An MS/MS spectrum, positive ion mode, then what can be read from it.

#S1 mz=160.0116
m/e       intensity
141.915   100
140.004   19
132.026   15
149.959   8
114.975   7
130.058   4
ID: Likely inorganic or metal-containing ion. Estimated probability 0.65. RT 142 s.

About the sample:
Organism or sample type: Fungi
Acquired on: amaZon X
Preparation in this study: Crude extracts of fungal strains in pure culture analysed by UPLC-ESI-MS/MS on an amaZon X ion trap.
Method: UPLC-ESI-MS/MS, amaZon X
Setting: root endosphere isolate
Material: crude extract of pure fungal culture
Data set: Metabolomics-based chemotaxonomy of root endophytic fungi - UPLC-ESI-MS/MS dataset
Tags: Endophytes, Fungi
MassIVE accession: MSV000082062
